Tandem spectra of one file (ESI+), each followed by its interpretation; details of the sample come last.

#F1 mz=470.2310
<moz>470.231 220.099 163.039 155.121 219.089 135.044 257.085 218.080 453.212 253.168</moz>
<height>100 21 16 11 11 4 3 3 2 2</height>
<assignment>"C25H32N3O6+ precursor" "C12H14NO3+" "C9H7O3+" "" "" "C8H7O2+" "" "C12H12NO3+" "" "C17H21N2+"</assignment>
Ion formula probably C25H32N3O6+. The call may need more than this one scan. Retention time: 1.8 min.
Possible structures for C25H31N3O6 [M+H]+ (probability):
Di-caffeoyl-spermidine, O=C(C=Cc1ccc(O)c(O)c1)NCCCCNCCCNC(=O)C=Cc1ccc(O)c(O)c1, p=0.24
NCCCCN(CCCNC(=O)C=Cc1ccc(O)c(O)c1)C(=O)C=Cc1ccc(O)c(O)c1, p=0.08
other, p=0.68

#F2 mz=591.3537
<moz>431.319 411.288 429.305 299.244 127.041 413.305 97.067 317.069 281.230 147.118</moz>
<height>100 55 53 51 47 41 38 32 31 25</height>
<assignment>"C27H43O4+" "C27H39O3+" "" "" "C6H7O3+" "C27H41O3+" "C6H9O+" "C16H13O7+" "C21H29+" "C11H15+"</assignment>
Ion formula probably C33H51O9+. Retention time: 2.6 min.

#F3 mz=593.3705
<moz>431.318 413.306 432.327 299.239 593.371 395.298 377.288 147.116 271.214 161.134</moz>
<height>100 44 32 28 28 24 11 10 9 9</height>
<assignment>"C27H43O4+" "C27H41O3+" "" "C21H31O+" "C33H53O9+ precursor" "" "C20H41O6+" "C11H15+" "" "C12H17+"</assignment>
Ion formula probably C33H53O9+. Retention time: 2.6 min.

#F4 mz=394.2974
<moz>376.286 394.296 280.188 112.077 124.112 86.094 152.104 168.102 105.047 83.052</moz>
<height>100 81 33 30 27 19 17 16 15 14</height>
<assignment>"C23H38NO3+ (loss of H2O)" "C23H40NO4+ precursor" "C16H26NO3+" "C6H10NO+" "C8H14N+" "" "" "C9H14NO2+" "" ""</assignment>
Ion formula probably C23H40NO4+. Retention time: 3.4 min.

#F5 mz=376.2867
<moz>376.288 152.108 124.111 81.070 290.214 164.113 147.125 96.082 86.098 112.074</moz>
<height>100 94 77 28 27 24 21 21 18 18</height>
<assignment>"C23H38NO3+ precursor" "C9H14NO+" "C8H14N+" "C6H9+" "C18H28NO2+ (loss of C5H10O)" "" "" "C6H10N+" "" "C6H10NO+"</assignment>
Ion formula probably C23H38NO3+. Retention time: 3.9 min.

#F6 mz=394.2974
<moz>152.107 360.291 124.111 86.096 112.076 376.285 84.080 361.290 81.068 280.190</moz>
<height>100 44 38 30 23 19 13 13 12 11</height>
<assignment>"C9H14NO+" "" "C8H14N+" "C5H12N+" "C6H10NO+" "C23H38NO3+ (loss of H2O)" "C5H10N+" "" "C6H9+" "C16H26NO3+"</assignment>
Ion formula probably C23H40NO4+. Retention time: 4.0 min.

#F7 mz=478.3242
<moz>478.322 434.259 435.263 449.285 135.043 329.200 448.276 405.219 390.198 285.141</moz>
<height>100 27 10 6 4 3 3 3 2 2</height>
<assignment>"C33H40N3+ precursor" "C30H32N3+ (loss of C3H8)" "" "" "" "C23H25N2+" "C31H34N3+ (loss of C2H6)" "" "" "C20H17N2+"</assignment>
[M+H]+ of C33H39N3; best candidate, uncertain: CCN=C1C=CC(=C(c2ccc(N(CC)CC)cc2)c2ccc(N(CC)CC)cc2)c2ccccc21. Class: Benzene and substituted derivatives. Retention time: 4.1 min.
Possible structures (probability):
CCN=C1C=CC(=C(c2ccc(N(CC)CC)cc2)c2ccc(N(CC)CC)cc2)c2ccccc21 as [M+H]+, p=0.52
cascade blue, CCNc1cc(C(=C2C=CC(=[N+](CC)CC)C=C2)c2ccc(N(CC)CC)cc2)cc2ccccc12 as [M]+, p=0.08
CCN=C1C=C(c2ccc(N(CC)CC)cc2)C(=Cc2ccc(N(CC)CC)cc2)c2ccccc21 as [M+H]+, p=0.06
other, p=0.34

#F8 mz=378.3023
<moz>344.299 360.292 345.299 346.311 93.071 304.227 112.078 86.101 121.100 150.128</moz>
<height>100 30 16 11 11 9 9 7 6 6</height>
Ion formula probably C23H40NO3+. Much of the strong signal is not assigned to this ion. Retention time: 4.7 min.

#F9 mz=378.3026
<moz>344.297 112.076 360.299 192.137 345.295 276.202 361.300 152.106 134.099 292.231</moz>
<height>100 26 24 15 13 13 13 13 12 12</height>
Ion formula probably C23H40NO3+. Retention time: 5.1 min.

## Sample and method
Mass spectrometer: Maxis II HD Bruker q-TOF
Run type: standard
Material: 7-hydroxy-3-[(4-methoxyphenyl)methyl]-2,3-dihydrochromen-4-one
Title: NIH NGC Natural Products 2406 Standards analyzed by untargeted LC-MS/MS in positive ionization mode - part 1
Keywords: Natural Products, NIH, Standards, Spectral libraries, Pure compounds
